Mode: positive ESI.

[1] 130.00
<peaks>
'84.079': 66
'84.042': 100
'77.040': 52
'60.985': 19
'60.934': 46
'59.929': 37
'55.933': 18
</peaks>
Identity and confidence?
Likely inorganic or metal-containing ion. This scan alone may not settle the call. Observed at 5.0 min.

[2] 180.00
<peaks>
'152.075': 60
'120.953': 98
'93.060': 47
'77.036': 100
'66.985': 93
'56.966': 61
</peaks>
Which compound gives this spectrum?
Likely inorganic or metal-containing ion. This scan alone may not settle the call. Observed at 5.0 min.

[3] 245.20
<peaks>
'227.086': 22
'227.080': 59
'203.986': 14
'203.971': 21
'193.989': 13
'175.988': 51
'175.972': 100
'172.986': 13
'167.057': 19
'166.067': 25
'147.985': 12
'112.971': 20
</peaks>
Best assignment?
Likely inorganic or metal-containing ion. This scan alone may not settle the call. Observed at 5.0 min.

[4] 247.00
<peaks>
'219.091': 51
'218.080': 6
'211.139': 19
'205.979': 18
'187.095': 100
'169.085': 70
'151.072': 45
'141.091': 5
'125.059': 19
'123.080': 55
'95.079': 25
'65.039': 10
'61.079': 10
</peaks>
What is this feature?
Likely inorganic or metal-containing ion. This scan alone may not settle the call. Observed at 5.0 min.

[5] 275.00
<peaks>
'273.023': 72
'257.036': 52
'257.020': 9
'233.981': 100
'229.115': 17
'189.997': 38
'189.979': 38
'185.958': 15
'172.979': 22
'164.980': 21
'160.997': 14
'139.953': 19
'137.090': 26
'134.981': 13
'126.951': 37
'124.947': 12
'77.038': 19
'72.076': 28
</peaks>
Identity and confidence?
Likely inorganic or metal-containing ion. This scan alone may not settle the call. Observed at 5.0 min.

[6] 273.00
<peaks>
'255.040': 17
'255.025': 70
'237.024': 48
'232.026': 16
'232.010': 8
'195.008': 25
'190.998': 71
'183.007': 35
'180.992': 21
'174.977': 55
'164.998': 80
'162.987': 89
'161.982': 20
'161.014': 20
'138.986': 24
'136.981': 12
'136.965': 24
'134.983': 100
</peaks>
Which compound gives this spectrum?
Likely inorganic or metal-containing ion. This scan alone may not settle the call. Observed at 5.0 min.

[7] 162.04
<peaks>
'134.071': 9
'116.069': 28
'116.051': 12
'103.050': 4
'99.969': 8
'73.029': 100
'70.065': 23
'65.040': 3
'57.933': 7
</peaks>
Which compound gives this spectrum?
Low-mass fragments fit 73.029 C3H5O2+. No confident formula. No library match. Observed at 5.1 min.

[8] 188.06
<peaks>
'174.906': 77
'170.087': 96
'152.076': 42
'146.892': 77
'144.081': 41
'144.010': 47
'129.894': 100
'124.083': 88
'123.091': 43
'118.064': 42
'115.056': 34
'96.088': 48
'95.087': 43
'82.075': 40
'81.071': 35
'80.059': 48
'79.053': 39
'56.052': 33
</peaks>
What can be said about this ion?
Likely inorganic or metal-containing ion. This scan alone may not settle the call. Observed at 5.1 min.

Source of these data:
Organism or sample type: Mus musculus
MS platform: ABI Sciex 5600 TripleTOF
Genotype: wild type
Material: serum
Treatment: none (chow diet)
Title: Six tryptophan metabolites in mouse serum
